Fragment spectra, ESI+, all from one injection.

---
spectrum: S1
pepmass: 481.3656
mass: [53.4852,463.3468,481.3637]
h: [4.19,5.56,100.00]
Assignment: Tentative composition C30H50NaO3+. This ion alone may not settle the call.

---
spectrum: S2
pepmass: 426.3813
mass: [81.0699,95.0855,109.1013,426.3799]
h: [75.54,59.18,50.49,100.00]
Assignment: Ion formula C30H49O+; adduct and structure open. The selected precursor is its M+1 isotope peak. Confidence 0.97.

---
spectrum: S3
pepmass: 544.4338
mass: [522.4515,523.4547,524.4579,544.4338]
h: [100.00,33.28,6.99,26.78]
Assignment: Tentative composition C32H59NNaO4+. This ion alone may not settle the call. Much of the strong signal is not assigned to this ion.

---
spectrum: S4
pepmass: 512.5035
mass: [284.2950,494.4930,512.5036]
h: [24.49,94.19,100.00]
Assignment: Tentatively the lipid Cer 32:0;O2 (C32H65NO3, [M+H]+). This scan alone may not settle the call. Confidence 0.63.
Assigned peaks: 284.2950 C18H38NO+; 494.4930 C32H64NO2+ (H2O lost); 512.5036 precursor

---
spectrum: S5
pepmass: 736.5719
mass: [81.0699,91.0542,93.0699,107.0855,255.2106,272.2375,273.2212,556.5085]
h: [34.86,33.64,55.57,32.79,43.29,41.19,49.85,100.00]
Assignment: Tentatively the lipid HexCer 37:4;O2 (C43H77NO8, [M+H]+). Confidence 0.63.
Assigned peaks: 81.0699 C6H9+; 91.0542 C7H7+; 93.0699 C7H9+; 107.0855 C8H11+; 255.2106 C19H27+; 272.2375 C19H30N+; 273.2212 C19H29O+; 556.5085 C37H66NO2+ (C6H12O6 lost)

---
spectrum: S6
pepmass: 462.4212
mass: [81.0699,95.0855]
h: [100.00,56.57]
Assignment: Tentative composition C30H54NO2+. The selected precursor is its M+2 isotope peak. Confidence 0.84.

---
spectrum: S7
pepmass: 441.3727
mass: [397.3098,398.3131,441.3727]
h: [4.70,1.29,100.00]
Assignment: Ion formula C30H49O2+; adduct and structure open. This scan alone may not settle the call. Confidence 0.98.
Assigned peaks: 397.3098 C27H41O2+ (C3H8 lost); 441.3727 precursor

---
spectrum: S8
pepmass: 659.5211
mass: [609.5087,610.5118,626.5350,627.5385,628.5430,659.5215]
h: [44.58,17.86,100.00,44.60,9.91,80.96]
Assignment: Reads as inorganic or metal-containing ion. Confidence 0.80.

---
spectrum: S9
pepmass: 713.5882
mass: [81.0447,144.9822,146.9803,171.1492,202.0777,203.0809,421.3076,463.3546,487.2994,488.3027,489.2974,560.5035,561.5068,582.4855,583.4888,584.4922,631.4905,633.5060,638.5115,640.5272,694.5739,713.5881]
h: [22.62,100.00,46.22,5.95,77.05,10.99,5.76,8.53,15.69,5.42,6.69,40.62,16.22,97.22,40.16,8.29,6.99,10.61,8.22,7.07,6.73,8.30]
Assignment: Small ions: 171.1492 C9H19N2O+, 81.0447 C4H5N2+. No confident formula. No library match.

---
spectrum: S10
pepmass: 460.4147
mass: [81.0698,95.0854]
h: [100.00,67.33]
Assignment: Ion formula C30H54NO2+; adduct and structure open. Confidence 0.96.
Assigned peaks: 81.0698 C6H9+; 95.0854 C7H11+

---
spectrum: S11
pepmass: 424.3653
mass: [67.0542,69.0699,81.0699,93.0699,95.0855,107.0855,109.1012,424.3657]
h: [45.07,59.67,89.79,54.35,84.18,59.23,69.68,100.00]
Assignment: Ion formula C30H47O+; adduct and structure open. The selected precursor is its M+1 isotope peak. Confidence 0.92.

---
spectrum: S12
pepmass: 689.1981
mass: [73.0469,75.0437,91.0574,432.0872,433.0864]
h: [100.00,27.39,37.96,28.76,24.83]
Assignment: Reads as siloxane background ion. Confidence 0.95.

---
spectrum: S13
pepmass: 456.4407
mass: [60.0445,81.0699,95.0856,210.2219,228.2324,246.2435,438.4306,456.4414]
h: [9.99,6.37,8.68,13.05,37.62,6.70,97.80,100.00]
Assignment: Tentatively the lipid Cer 28:0;O2 (C28H57NO3, [M+H]+). Confidence 0.61.
Assigned peaks: 60.0445 C2H6NO+; 81.0699 C6H9+; 95.0856 C7H11+; 210.2219 C14H28N+; 228.2324 C14H30NO+; 246.2435 C14H32NO2+; 438.4306 C28H56NO2+ (H2O lost); 456.4414 precursor

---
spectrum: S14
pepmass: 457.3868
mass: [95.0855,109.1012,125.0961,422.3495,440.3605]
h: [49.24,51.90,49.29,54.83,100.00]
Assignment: Tentative composition C30H50NO2+. The selected precursor is its M+1 isotope peak.

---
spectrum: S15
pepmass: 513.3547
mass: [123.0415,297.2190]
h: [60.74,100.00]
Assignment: Likely formula C30H50O5 ([M+Na]+, ion C30H50NaO5+). This scan alone may not settle the call. Confidence 0.72.
Assigned peaks: 123.0415 C5H8NaO2+; 297.2190 C19H30NaO+

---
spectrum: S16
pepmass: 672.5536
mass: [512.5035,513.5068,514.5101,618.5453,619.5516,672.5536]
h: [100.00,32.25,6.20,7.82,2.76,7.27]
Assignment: Reads as inorganic or metal-containing ion. Confidence 0.80.

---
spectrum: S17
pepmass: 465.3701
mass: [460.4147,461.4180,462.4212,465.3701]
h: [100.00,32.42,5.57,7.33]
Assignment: Ion formula C30H50NaO2+; adduct and structure open. This ion alone may not settle the call. Much of the strong signal is not assigned to this ion.

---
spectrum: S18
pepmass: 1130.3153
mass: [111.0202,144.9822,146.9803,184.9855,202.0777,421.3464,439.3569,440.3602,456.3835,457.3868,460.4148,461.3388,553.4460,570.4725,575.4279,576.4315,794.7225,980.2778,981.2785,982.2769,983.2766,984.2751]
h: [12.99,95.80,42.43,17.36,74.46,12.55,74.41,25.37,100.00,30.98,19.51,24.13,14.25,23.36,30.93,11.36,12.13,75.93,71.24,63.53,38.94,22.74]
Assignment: Reads as siloxane background ion. This scan alone may not settle the call. Confidence 0.93.

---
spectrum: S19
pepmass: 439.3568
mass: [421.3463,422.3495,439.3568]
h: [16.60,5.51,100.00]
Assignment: Ion formula C30H47O2+; adduct and structure open. This scan alone may not settle the call. Confidence 0.98.
Assigned peaks: 421.3463 C30H45O+ (H2O lost); 439.3568 precursor

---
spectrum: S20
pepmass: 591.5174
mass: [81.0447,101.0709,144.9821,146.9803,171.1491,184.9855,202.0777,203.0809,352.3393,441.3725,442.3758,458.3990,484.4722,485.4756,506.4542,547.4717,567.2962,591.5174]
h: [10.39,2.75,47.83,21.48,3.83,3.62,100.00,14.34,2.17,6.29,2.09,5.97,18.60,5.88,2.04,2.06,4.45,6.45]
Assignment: Ion formula C37H68NO4+; adduct and structure open. The selected precursor is its M+1 isotope peak.

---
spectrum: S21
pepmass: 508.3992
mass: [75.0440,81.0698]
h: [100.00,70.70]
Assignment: Likely formula C30H50O5 ([M+NH4]+, ion C30H54NO5+). This ion alone may not settle the call. Confidence 0.72.
Assigned peaks: 75.0440 C3H7O2+; 81.0698 C6H9+

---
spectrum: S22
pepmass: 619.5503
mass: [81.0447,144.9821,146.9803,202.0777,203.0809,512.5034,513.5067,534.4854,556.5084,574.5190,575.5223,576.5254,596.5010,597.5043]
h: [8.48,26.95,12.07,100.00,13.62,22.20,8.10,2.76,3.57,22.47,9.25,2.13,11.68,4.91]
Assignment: Reads as inorganic or metal-containing ion. Confidence 0.65.
